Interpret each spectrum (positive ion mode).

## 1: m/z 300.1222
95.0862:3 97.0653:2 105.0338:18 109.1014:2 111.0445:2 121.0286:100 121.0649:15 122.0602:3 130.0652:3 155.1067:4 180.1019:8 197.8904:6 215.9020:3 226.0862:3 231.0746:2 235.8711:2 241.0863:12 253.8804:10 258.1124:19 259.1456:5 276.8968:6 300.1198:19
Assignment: Tentative composition C17H18NO4+. Estimated probability 0.57. tR 5.0 min.
Peaks: 300.1198 precursor; 258.1124 C15H16NO3+ (loss of C2H2O); 241.0863 C15H13O3+ (loss of C2H5NO); 180.1019 C10H14NO2+; 121.0649 C8H9O+; 121.0286 C7H5O2+; 105.0338 C7H5O+

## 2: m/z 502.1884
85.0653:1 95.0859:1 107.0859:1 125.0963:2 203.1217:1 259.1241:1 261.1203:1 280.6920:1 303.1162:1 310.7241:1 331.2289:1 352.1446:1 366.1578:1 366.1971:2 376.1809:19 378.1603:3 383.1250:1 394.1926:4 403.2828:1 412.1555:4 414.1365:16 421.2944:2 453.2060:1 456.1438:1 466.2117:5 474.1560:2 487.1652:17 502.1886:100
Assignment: Neutral losses: HCl to 466.2117. Low-mass fragments fit 85.0653 C5H9O+. tR 5.1 min.

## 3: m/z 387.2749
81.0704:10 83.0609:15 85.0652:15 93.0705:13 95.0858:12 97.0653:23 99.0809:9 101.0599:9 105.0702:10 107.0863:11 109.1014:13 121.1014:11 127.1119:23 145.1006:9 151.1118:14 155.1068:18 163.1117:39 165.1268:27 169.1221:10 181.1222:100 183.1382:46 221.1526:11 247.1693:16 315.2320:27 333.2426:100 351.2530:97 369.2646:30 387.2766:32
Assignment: Tentative composition C21H39O6+. Estimated probability 0.59. tR 5.1 min.
Peaks: 387.2766 precursor; 369.2646 C21H37O5+ (loss of H2O); 351.2530 C21H35O4+ (loss of 2 H2O); 333.2426 C21H33O3+ (loss of 3 H2O); 315.2320 C21H31O2+ (loss of H8O4); 183.1382 C11H19O2+; 181.1222 C11H17O2+; 169.1221 C10H17O2+; 165.1268 C11H17O+; 163.1117 C11H15O+; 155.1068 C9H15O2+; 151.1118 C10H15O+; 145.1006 C11H13+; 127.1119 C8H15O+; 121.1014 C9H13+; 109.1014 C8H13+; 107.0863 C8H11+; 105.0702 C8H9+; 101.0599 C5H9O2+; 99.0809 C6H11O+; 97.0653 C6H9O+; 95.0858 C7H11+; 93.0705 C7H9+; 85.0652 C5H9O+; 81.0704 C6H9+

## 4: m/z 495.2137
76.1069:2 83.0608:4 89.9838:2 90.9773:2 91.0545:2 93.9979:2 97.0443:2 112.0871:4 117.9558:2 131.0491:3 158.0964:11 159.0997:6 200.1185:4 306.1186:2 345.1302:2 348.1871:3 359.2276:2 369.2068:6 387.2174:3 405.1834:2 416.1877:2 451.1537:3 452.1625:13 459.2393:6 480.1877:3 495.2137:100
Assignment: Neutral losses: HCl to 459.2393. Low-mass fragments fit 158.0964 C11H12N+, 91.0545 C7H7+, 83.0608 C4H7N2+. Often a marker: 91.0545 (benzyl or tropylium); isomers are possible. tR 5.1 min.

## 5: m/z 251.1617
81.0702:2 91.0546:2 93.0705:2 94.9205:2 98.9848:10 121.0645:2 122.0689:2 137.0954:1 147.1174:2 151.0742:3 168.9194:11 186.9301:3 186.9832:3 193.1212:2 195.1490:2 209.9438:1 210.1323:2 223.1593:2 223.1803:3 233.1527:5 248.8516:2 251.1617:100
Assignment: Low-mass fragments fit 81.0702 C6H9+. tR 5.1 min.

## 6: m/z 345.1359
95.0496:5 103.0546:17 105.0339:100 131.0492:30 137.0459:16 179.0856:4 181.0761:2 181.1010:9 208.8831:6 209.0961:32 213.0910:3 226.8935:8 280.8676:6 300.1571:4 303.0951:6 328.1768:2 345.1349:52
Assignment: Low-mass fragments fit 103.0546 C8H7+, 95.0496 C6H7O+. tR 5.1 min.

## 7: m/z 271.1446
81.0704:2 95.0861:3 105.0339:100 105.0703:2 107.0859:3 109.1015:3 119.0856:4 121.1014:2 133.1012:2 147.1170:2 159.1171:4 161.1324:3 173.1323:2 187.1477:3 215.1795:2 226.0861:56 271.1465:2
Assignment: Tentative composition C16H19N2O2+. The call may need more than this one scan. Estimated probability 0.61. tR 5.2 min.
Peaks: 271.1465 precursor; 226.0861 C14H12NO2+ (loss of C2H7N); 105.0339 C7H5O+

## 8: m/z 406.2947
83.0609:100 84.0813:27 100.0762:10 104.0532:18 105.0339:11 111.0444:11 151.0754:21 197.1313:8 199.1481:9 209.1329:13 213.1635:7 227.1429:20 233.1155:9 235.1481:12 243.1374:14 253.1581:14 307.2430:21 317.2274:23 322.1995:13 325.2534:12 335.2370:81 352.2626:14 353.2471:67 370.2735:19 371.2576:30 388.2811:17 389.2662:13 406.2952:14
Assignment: Ion formula C24H40NO4+; adduct and structure open. Likely class: Steroids and steroid derivatives. Estimated probability 0.91. tR 5.2 min.
Peaks: 406.2952 precursor; 371.2576 C24H35O3+ (loss of H2O + NH3); 370.2735 C24H36NO2+ (loss of 2 H2O); 353.2471 C24H33O2+ (loss of 2 H2O + NH3); 352.2626 C24H34NO+ (loss of 3 H2O); 335.2370 C24H31O+ (loss of H9NO3); 325.2534 C23H33O+ (loss of CH7NO3); 322.1995 C18H28NO4+ (loss of C6H12); 317.2274 C24H29+ (loss of H11NO4); 307.2430 C23H31+ (loss of CH9NO4); 213.1635 C16H21+; 209.1329 C16H17+; 199.1481 C15H19+; 197.1313 C15H17+; 151.0754 C9H11O2+; 111.0444 C6H7O2+; 105.0339 C7H5O+

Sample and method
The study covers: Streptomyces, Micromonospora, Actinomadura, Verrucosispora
MS platform: Q Exactive
Medium: medium A1
Extract: ethyl acetate
Method: Q Exactive, C18, positive mode
Strain: PTE-031
Material: bacterial culture crude extract
Time: 7 days
Data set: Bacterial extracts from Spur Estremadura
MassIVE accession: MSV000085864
